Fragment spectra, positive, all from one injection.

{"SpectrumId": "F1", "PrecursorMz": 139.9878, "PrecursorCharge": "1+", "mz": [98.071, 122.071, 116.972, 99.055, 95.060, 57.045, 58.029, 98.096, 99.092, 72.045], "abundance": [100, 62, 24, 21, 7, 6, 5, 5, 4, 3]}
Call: Unassigned. Retention 10.6 min.

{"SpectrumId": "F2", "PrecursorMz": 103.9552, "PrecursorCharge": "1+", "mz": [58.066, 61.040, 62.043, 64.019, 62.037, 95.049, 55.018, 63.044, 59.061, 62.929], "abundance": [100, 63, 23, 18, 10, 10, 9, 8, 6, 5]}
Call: Unknown. Retention 10.8 min.

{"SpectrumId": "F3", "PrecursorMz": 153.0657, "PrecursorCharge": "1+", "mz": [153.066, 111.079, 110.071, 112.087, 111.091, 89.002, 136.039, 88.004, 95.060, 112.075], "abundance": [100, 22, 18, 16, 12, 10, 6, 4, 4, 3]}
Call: The ion is C7H9N2O2+. A better scan would help confirm this. Retention 10.3 min.

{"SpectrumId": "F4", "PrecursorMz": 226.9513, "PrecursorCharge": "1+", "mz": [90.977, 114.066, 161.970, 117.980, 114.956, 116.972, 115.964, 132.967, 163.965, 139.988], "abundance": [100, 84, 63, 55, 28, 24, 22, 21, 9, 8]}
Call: Likely inorganic or metal-containing ion. Retention 10.4 min.

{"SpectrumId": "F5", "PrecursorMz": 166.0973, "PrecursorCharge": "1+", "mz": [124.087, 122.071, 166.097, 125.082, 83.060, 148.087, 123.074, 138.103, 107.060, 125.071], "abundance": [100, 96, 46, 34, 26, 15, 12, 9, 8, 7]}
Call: Ion C8H12N3O+, likely [M+H]+ of C8H11N3O; structure open. Retention 10.9 min.
Structure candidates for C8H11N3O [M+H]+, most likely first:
- N-[(2-methylpyrimidin-4-yl)methyl]acetamide, CC(=O)NCc1ccnc(C)n1, p=0.05
- CC(=O)Cc1cnc(C)nc1N (in silico), p=0.05
- Cc1ncc(CCC=O)c(N)n1 (in silico), p=0.03
- something else, p=0.87
Peaks:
- m/z 83.060 C4H7N2+ (loss of C4H5NO)
- m/z 107.060 C6H7N2+ (loss of C2H5NO)
- m/z 122.071 C6H8N3+ (loss of C2H4O)
- m/z 124.087 C6H10N3+ (loss of C2H2O)
- m/z 125.071 C6H9N2O+ (loss of C2H3N)
- m/z 138.103 C7H12N3+ (loss of CO)
- m/z 148.087 C8H10N3+ (loss of H2O)
- m/z 166.097 precursor

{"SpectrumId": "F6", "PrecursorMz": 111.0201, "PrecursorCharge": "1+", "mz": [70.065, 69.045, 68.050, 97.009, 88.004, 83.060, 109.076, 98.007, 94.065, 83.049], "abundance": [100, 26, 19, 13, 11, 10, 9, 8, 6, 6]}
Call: Not annotated. Retention 10.7 min.

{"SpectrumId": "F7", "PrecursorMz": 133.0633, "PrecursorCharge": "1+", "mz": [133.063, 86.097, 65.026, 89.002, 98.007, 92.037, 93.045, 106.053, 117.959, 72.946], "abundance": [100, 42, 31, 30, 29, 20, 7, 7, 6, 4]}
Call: Mass differences fit HCN to 106.053. Fragments with one fitting formula: 93.045 C5H5N2+. Retention 11.0 min.

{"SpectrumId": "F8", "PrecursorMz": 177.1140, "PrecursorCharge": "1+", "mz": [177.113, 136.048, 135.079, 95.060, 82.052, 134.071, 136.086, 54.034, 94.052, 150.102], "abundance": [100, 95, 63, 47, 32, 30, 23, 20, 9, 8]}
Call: Best ion formula, uncertain: C9H13N4+. Retention 10.1 min.
Peaks:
- m/z 54.034 C3H4N+
- m/z 95.060 C5H7N2+ (loss of C4H6N2)
- m/z 134.071 C7H8N3+ (loss of C2H5N)
- m/z 135.079 C7H9N3+•
- m/z 136.086 C7H10N3+ (loss of C2H3N)
- m/z 150.102 C8H12N3+ (loss of HCN)
- m/z 177.113 precursor

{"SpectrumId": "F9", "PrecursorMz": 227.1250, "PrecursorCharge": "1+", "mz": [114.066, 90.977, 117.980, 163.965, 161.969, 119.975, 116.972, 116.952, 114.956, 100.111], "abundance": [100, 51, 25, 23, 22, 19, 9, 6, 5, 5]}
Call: Likely inorganic or metal-containing ion. Retention 9.9 min.

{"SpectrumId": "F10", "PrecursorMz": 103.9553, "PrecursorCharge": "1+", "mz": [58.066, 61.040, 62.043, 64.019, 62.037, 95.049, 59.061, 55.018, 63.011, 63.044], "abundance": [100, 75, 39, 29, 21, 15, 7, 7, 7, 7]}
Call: Unknown. Retention 10.1 min.

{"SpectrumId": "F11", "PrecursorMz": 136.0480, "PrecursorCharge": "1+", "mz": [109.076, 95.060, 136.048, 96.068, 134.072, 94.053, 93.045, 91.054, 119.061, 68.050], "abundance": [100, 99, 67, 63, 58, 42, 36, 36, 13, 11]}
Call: Fragments with one fitting formula: 68.050 C4H6N+. Retention 10.4 min.

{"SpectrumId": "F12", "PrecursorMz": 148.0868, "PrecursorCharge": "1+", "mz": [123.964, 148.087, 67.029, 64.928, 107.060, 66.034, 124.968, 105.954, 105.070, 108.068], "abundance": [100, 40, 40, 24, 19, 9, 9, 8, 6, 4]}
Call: Best ion formula, uncertain: C8H10N3+. Some main peaks are unassigned, so the spectrum may be mixed. Retention 10.2 min.

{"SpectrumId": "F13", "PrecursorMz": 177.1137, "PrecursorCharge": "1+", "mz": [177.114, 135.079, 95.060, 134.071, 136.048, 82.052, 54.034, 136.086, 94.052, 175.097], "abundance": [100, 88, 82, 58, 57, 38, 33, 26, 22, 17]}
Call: Ion C9H13N4+, likely [M+H]+ of C9H12N4; structure open. Retention 11.2 min.
Peaks:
- m/z 54.034 C3H4N+
- m/z 94.052 C5H6N2+•
- m/z 95.060 C5H7N2+ (loss of C4H6N2)
- m/z 134.071 C7H8N3+ (loss of C2H5N)
- m/z 135.079 C7H9N3+•
- m/z 177.114 precursor

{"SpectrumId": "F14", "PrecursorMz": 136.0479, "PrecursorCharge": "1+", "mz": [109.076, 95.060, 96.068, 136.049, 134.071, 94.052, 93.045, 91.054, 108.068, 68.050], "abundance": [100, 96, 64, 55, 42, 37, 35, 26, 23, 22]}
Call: Fragments with one fitting formula: 68.050 C4H6N+. Retention 10.9 min.

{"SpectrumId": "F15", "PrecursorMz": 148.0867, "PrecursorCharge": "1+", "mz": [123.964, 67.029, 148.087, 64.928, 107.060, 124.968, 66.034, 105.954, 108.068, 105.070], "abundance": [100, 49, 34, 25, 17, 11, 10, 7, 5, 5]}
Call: Best ion formula, uncertain: C8H10N3+. Some main peaks are unassigned, so the spectrum may be mixed. Retention 11.3 min.

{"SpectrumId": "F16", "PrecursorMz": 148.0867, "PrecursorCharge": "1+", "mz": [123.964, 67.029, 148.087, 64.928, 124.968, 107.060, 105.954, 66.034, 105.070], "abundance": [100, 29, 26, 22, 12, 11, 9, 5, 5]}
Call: Best ion formula, uncertain: C8H10N3+. Some main peaks are unassigned, so the spectrum may be mixed. Retention 10.7 min.

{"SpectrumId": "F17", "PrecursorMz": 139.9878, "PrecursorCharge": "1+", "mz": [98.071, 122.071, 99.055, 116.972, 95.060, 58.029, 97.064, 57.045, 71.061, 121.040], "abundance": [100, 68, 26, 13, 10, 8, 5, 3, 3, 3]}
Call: No confident match or formula. Retention 10.1 min.

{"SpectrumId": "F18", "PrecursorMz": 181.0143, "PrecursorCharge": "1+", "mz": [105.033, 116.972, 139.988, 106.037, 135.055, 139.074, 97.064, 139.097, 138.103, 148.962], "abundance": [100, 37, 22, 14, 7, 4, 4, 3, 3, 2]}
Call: Likely inorganic or metal-containing ion. Retention 10.5 min.

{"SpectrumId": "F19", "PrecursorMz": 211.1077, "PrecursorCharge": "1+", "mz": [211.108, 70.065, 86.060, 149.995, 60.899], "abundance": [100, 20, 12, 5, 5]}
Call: Ion C10H15N2O3+, likely [M+H]+ of C10H14N2O3; structure open. Retention 10.2 min.
Structure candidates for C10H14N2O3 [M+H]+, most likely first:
- Cyclic-Pro-hyp, O=C1C2CC(O)CN2C(=O)C2CCCN12, p=0.26
- COC(=O)c1nc(C2CCCN2)oc1C, p=0.03
- something else, p=0.71
Peaks:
- m/z 70.065 C4H8N+
- m/z 86.060 C4H8NO+
- m/z 211.108 precursor

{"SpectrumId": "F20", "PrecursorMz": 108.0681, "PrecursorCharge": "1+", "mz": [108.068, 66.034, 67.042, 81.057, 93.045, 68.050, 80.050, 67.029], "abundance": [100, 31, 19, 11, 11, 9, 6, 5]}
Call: Mass differences fit HCN to 81.057. Fragments with one fitting formula: 93.045 C5H5N2+, 80.050 C5H6N+, 68.050 C4H6N+, 67.029 C3H3N2+, 66.034 C4H4N+. Retention 10.3 min.

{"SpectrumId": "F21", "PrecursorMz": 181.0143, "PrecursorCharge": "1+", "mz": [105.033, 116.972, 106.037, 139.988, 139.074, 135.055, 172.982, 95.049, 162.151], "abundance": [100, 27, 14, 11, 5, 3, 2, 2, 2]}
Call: Likely inorganic or metal-containing ion. A better scan would help confirm this. Retention 11.2 min.

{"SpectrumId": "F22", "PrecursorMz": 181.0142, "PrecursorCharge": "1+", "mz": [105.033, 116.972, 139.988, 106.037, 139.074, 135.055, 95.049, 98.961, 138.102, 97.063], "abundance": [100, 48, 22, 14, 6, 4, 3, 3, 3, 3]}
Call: Likely inorganic or metal-containing ion. A better scan would help confirm this. Retention 10.0 min.

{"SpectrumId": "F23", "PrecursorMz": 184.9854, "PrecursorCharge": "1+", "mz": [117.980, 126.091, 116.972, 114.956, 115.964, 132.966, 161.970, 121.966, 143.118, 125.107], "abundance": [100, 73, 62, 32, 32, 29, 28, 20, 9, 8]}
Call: Likely inorganic or metal-containing ion. Retention 10.5 min.

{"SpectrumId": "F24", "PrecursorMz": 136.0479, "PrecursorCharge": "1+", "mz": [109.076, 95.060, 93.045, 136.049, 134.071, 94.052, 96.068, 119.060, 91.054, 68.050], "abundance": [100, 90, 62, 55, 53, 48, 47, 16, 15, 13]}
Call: Fragments with one fitting formula: 68.050 C4H6N+. Retention 9.9 min.

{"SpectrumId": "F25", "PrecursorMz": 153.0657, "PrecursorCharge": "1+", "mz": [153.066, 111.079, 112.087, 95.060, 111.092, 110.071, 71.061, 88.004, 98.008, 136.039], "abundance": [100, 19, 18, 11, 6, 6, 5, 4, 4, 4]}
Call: The ion is C7H9N2O2+. A better scan would help confirm this. Retention 10.9 min.

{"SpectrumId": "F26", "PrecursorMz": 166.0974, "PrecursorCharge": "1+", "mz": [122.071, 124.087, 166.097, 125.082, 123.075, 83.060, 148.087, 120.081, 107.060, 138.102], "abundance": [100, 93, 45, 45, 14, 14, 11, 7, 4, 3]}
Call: Ion C8H12N3O+, likely [M+H]+ of C8H11N3O; structure open. Retention 10.4 min.
Structure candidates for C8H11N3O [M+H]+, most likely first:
- N-[(2-methylpyrimidin-4-yl)methyl]acetamide, CC(=O)NCc1ccnc(C)n1, p=0.05
- CC(=O)Cc1cnc(C)nc1N (in silico), p=0.05
- Cc1ncc(CCC=O)c(N)n1 (in silico), p=0.03
- something else, p=0.87
Peaks:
- m/z 83.060 C4H7N2+ (loss of C4H5NO)
- m/z 122.071 C6H8N3+ (loss of C2H4O)
- m/z 124.087 C6H10N3+ (loss of C2H2O)
- m/z 148.087 C8H10N3+ (loss of H2O)
- m/z 166.097 precursor

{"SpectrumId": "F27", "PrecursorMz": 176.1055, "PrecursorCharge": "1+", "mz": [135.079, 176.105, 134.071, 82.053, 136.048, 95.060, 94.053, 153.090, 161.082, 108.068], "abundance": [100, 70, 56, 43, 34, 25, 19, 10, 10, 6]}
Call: Fragments with one fitting formula: 134.071 C7H8N3+. Retention 10.6 min.

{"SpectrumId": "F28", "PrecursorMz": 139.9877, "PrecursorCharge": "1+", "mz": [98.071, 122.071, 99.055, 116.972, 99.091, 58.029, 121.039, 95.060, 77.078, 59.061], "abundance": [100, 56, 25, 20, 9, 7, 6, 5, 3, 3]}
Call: Unknown. Retention 11.1 min.

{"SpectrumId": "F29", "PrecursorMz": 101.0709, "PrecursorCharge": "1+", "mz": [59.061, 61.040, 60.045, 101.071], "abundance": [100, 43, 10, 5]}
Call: Best ion formula, uncertain: C4H9N2O+. Retention 10.3 min.
Peaks:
- m/z 59.061 C2H7N2+ (loss of C2H2O)
- m/z 60.045 C2H6NO+ (loss of C2H3N)
- m/z 101.071 precursor

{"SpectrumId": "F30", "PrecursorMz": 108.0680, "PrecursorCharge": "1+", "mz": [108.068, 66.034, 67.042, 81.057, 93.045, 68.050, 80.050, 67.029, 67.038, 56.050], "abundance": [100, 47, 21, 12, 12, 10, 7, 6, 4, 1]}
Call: Mass differences fit HCN to 81.057. Fragments with one fitting formula: 93.045 C5H5N2+, 80.050 C5H6N+, 68.050 C4H6N+, 67.029 C3H3N2+, 66.034 C4H4N+. Retention 11.3 min.

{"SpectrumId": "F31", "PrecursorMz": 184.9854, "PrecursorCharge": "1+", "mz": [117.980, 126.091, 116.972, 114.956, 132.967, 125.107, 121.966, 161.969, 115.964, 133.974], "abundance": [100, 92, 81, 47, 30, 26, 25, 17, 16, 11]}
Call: Likely inorganic or metal-containing ion. Retention 11.0 min.

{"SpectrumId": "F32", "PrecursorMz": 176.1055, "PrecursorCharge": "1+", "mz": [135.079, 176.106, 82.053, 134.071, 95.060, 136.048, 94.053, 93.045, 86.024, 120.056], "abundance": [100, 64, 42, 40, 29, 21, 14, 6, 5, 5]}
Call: Fragments with one fitting formula: 134.071 C7H8N3+. Retention 10.1 min.

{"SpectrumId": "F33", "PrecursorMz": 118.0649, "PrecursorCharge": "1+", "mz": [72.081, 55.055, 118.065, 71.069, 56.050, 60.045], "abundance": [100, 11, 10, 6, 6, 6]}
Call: The ion is C8H8N+. A better scan would help confirm this. Some main peaks are unassigned, so the spectrum may be mixed. Retention 10.3 min.

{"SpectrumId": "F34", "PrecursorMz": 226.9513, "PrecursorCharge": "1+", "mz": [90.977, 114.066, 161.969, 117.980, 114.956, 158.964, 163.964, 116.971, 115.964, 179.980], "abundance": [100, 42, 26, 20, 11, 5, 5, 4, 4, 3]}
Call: Likely inorganic or metal-containing ion. Retention 10.9 min.

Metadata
Instrument: Q Exactive
Sample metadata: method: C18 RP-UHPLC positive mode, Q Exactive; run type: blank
Data set: SEED Grants - - Urine
